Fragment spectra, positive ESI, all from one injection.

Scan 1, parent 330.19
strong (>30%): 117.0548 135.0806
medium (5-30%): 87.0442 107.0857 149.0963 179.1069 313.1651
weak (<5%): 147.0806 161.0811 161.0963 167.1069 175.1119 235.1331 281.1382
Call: Low-mass fragments fit 149.0963 C10H13O+, 135.0806 C9H11O+, 117.0548 C5H9O3+, 107.0857 C8H11+, 87.0442 C4H7O2+. It comes off at 519 s.

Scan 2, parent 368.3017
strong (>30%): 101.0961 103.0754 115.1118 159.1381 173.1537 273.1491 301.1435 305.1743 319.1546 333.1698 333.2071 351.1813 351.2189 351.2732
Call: Low-mass fragments fit 159.1381 C9H19O2+, 115.1118 C7H15O+, 103.0754 C5H11O2+, 101.0961 C6H13O+. It comes off at 539 s.

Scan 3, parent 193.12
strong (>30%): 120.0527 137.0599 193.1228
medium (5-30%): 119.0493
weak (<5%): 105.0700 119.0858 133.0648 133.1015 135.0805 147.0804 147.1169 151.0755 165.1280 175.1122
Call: Low-mass fragments fit 147.0804 C10H11O+, 135.0805 C9H11O+, 119.0858 C9H11+. It comes off at 521 s.

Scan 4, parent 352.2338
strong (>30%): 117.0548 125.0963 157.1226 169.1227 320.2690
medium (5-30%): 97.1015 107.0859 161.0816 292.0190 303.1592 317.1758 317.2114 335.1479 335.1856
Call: Low-mass fragments fit 161.0816 C7H13O4+, 157.1226 C9H17O2+, 125.0963 C8H13O+, 117.0548 C5H9O3+, 107.0859 C8H11+, 97.1015 C7H13+. It comes off at 552 s.

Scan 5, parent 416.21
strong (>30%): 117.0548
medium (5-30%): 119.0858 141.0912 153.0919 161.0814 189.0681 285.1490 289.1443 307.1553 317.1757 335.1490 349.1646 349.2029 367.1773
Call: Low-mass fragments fit 161.0814 C7H13O4+, 141.0912 C8H13O2+, 119.0858 C9H11+, 117.0548 C5H9O3+. It comes off at 543 s.

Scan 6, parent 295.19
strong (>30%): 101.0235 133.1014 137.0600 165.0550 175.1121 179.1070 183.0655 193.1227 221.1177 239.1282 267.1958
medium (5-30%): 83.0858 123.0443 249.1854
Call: Low-mass fragments fit 137.0600 C8H9O2+, 133.1014 C10H13+, 123.0443 C7H7O2+, 101.0235 C4H5O3+, 83.0858 C6H11+. It comes off at 528 s.

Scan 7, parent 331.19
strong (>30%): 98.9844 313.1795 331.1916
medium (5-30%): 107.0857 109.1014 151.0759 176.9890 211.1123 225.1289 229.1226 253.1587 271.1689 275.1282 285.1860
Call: Low-mass fragments fit 151.0759 C9H11O2+, 109.1014 C8H13+, 107.0857 C8H11+. It comes off at 565 s.

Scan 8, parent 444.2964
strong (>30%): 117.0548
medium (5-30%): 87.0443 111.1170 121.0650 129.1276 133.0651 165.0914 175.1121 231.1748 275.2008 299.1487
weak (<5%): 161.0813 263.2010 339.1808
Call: Low-mass fragments fit 165.0914 C10H13O2+, 129.1276 C8H17O+, 121.0650 C8H9O+, 117.0548 C5H9O3+, 111.1170 C8H15+, 87.0443 C4H7O2+. It comes off at 574 s.

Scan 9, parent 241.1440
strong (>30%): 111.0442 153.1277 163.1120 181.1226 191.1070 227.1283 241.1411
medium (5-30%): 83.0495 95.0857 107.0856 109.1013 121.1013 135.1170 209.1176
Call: Low-mass fragments fit 163.1120 C11H15O+, 153.1277 C10H17O+, 135.1170 C10H15+, 121.1013 C9H13+, 111.0442 C6H7O2+, 109.1013 C8H13+, 107.0856 C8H11+, 95.0857 C7H11+, 83.0495 C5H7O+. It comes off at 548 s.

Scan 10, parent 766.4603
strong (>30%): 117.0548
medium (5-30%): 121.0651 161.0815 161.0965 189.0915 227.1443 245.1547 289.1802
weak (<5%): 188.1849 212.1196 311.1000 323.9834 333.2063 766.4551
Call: Low-mass fragments fit 161.0815 C7H13O4+, 121.0651 C8H9O+, 117.0548 C5H9O3+. It comes off at 552 s.

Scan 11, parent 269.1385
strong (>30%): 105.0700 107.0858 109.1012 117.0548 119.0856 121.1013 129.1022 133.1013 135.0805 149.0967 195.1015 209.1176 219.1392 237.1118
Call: Low-mass fragments fit 149.0967 C10H13O+, 135.0805 C9H11O+, 133.1013 C10H13+, 129.1022 C6H13N2O+, 121.1013 C9H13+, 119.0856 C9H11+, 117.0548 C5H9O3+, 109.1012 C8H13+, 107.0858 C8H11+, 105.0700 C8H9+. It comes off at 522 s.

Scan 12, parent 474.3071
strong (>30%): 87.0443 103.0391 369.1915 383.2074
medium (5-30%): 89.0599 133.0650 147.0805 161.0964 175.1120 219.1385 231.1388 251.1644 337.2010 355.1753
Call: Low-mass fragments fit 103.0391 C4H7O3+, 89.0599 C4H9O2+, 87.0443 C4H7O2+. It comes off at 538 s.

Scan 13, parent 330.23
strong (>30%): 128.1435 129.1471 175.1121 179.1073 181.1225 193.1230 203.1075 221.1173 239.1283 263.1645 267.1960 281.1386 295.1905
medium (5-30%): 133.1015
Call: Low-mass fragments fit 128.1435 C8H18N+. It comes off at 530 s.

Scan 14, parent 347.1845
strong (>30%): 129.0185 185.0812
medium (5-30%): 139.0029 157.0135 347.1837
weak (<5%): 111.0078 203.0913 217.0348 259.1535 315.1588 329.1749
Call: Low-mass fragments fit 157.0135 C6H5O5+, 129.0185 C5H5O4+. It comes off at 573 s.

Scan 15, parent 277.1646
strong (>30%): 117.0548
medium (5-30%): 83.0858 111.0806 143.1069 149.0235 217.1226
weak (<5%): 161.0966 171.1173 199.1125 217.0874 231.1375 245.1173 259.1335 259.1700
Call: Low-mass fragments fit 143.1069 C8H15O2+, 117.0548 C5H9O3+, 111.0806 C7H11O+, 83.0858 C6H11+. It comes off at 511 s.

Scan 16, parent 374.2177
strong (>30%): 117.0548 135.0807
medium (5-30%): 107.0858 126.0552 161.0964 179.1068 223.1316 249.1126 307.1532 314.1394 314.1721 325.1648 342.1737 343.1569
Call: Low-mass fragments fit 135.0807 C9H11O+, 126.0552 C6H8NO2+, 117.0548 C5H9O3+, 107.0858 C8H11+. It comes off at 521 s.

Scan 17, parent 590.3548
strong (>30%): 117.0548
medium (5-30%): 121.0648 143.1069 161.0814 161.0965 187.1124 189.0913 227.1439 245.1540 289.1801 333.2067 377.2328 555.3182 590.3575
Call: Low-mass fragments fit 161.0814 C7H13O4+, 143.1069 C8H15O2+, 121.0648 C8H9O+, 117.0548 C5H9O3+. It comes off at 553 s.

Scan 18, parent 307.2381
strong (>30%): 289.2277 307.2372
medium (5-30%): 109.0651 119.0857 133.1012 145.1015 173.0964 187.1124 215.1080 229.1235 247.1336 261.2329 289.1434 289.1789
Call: Low-mass fragments fit 145.1015 C11H13+, 133.1012 C10H13+, 119.0857 C9H11+, 109.0651 C7H9O+. It comes off at 526 s.

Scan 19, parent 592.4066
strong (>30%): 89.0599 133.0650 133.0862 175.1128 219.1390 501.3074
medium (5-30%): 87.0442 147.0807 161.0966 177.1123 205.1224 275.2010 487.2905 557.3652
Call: Low-mass fragments fit 133.0862 C6H13O3+, 89.0599 C4H9O2+, 87.0442 C4H7O2+. It comes off at 536 s.

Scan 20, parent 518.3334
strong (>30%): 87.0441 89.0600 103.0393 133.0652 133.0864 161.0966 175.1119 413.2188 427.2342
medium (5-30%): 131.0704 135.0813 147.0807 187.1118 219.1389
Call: Low-mass fragments fit 133.0864 C6H13O3+, 131.0704 C6H11O3+, 103.0393 C4H7O3+, 89.0600 C4H9O2+, 87.0441 C4H7O2+. It comes off at 542 s.

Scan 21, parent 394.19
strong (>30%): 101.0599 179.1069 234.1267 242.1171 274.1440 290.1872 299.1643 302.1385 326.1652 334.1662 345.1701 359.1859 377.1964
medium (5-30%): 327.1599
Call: Low-mass fragments fit 101.0599 C5H9O2+. It comes off at 523 s.

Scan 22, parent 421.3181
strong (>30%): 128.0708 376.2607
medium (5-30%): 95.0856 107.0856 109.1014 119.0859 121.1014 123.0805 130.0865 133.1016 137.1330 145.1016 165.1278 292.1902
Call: Low-mass fragments fit 165.1278 C11H17O+, 145.1016 C11H13+, 137.1330 C10H17+, 133.1016 C10H13+, 130.0865 C6H12NO2+, 128.0708 C6H10NO2+, 123.0805 C8H11O+, 121.1014 C9H13+, 119.0859 C9H11+, 109.1014 C8H13+, 107.0856 C8H11+, 95.0856 C7H11+. It comes off at 567 s.

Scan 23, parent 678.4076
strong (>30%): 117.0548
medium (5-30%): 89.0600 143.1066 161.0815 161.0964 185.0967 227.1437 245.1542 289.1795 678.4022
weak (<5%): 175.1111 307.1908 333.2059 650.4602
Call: Low-mass fragments fit 161.0815 C7H13O4+, 143.1066 C8H15O2+, 117.0548 C5H9O3+, 89.0600 C4H9O2+. It comes off at 553 s.

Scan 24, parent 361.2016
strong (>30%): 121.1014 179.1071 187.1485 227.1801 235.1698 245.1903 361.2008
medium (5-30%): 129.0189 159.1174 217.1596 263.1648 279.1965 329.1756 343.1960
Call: Low-mass fragments fit 159.1174 C12H15+, 129.0189 C5H5O4+, 121.1014 C9H13+. It comes off at 531 s.

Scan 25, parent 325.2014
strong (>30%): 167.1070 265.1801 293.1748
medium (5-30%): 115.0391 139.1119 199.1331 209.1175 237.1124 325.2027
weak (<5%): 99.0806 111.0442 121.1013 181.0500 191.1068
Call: Low-mass fragments fit 167.1070 C10H15O2+, 139.1119 C9H15O+, 115.0391 C5H7O3+. It comes off at 572 s.

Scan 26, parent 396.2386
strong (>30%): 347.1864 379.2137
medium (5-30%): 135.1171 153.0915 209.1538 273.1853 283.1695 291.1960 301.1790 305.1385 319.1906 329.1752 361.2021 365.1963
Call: Low-mass fragments fit 153.0915 C9H13O2+, 135.1171 C10H15+. It comes off at 559 s.

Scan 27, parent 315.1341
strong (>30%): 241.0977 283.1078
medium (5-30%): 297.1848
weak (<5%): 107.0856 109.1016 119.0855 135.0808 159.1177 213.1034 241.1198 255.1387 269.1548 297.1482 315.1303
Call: No confident match or formula. It comes off at 549 s.

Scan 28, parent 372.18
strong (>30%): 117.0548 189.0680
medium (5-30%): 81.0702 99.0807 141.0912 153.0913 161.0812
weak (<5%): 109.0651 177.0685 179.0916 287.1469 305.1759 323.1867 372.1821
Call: Low-mass fragments fit 161.0812 C7H13O4+, 153.0913 C9H13O2+, 141.0912 C8H13O2+, 117.0548 C5H9O3+, 99.0807 C6H11O+, 81.0702 C6H9+. It comes off at 543 s.

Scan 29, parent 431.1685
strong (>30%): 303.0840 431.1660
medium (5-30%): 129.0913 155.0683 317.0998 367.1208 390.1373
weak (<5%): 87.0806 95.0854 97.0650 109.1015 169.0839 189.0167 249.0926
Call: Low-mass fragments fit 129.0913 C7H13O2+, 109.1015 C8H13+, 97.0650 C6H9O+, 95.0854 C7H11+, 87.0806 C5H11O+. It comes off at 576 s.

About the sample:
Source given for the study: environmental samples
Instrument: Q Exactive
Study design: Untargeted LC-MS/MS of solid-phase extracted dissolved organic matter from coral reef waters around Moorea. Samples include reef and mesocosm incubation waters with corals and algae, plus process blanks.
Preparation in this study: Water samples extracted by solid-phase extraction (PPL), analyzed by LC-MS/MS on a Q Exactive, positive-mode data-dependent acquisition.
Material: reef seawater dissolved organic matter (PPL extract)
Setting: coral reef, Moorea
Extract: solid-phase extraction (PPL)
Title: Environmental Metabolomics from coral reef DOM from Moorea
